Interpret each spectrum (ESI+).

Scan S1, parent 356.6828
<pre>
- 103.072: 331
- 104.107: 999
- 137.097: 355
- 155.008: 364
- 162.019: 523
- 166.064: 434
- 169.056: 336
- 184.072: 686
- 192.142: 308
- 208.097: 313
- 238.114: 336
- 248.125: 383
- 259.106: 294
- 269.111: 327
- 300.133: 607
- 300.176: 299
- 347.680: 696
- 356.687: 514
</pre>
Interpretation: Small ions: 137.097 C9H13O+, 104.107 C5H14NO+. Commonly read as 104.107 (choline), though other structures fit. No confident formula. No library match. Retention 220 s.

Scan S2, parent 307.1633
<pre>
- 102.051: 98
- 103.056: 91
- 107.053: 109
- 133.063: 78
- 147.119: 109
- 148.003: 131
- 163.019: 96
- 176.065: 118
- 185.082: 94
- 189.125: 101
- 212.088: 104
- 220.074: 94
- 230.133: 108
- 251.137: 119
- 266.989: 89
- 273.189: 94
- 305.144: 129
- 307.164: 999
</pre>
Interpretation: Composition C14H24N2NaO4+; not identified further. This ion alone may not settle the call. Retention 221 s.

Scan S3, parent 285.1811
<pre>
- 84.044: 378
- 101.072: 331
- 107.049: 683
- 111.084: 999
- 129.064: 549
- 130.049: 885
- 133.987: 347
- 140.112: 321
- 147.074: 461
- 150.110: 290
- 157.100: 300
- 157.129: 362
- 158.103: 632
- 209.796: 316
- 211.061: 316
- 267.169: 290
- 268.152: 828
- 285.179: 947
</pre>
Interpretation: Neutral losses: H2O to 267.169. Peaks explained: 268.152 C14H22NO4+, 130.049 C5H8NO3+, 107.049 C7H7O+. Ion C14H25N2O4+, likely [M+H]+ of C14H24N2O4; structure open. Retention 221 s.

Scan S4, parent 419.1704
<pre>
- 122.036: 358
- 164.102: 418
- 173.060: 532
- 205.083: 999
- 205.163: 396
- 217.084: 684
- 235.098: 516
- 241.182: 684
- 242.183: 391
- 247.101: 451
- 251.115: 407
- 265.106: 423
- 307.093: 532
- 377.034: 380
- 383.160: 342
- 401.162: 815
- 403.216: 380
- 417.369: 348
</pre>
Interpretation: Neutral losses: H2O to 401.162. Fragment formulas: 401.162 C22H25O7+, 217.084 C13H13O3+. Composition C22H27O8+; not identified further. Some main peaks are unassigned, so the spectrum may be mixed. Retention 225 s.

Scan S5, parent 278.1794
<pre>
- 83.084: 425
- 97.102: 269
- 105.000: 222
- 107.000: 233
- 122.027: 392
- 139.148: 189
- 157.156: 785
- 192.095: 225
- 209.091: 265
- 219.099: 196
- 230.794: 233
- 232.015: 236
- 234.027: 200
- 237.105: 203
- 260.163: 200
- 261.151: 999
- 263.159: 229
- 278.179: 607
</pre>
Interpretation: Composition C13H28NO3S+; not identified further. This scan alone may not settle the call. Some main peaks are unassigned, so the spectrum may be mixed. Retention 225 s.

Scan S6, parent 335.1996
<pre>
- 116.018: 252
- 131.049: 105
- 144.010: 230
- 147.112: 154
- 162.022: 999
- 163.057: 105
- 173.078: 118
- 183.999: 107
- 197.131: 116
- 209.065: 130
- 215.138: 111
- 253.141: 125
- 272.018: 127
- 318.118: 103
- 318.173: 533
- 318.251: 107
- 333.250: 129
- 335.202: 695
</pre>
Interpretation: Neutral losses: NH3 to 318.173. Ranked ion formulas (unconfirmed): C15H31N2O4S+ 0.51. Assuming C15H31N2O4S+: main product ions: 318.173 C15H28NO4S+, 162.022 C5H8NO3S+, 147.112 C6H15N2O2+, 144.010 C5H6NO2S+. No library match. Retention 226 s.

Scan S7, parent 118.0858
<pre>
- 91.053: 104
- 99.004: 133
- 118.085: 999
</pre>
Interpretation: Composition C5H12NO2+; not identified further. This scan alone may not settle the call. Retention 227 s.

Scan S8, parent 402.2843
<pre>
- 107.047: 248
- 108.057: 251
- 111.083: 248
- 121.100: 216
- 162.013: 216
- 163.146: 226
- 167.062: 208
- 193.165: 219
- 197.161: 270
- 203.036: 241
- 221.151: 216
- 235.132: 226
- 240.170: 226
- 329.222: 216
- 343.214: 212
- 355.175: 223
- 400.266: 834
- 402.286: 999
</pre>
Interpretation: Tentative composition C21H40NO6+. This spectrum alone may not be enough to confirm it. Retention 227 s.

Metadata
Organism: Homo sapiens
Acquired on: maXis
Sample: treatment: common beauty products applied; clinical group: healthy; material: skin swab, Armpit; time: week 6; method: C18 positive ESI, maXis Q-TOF
Project: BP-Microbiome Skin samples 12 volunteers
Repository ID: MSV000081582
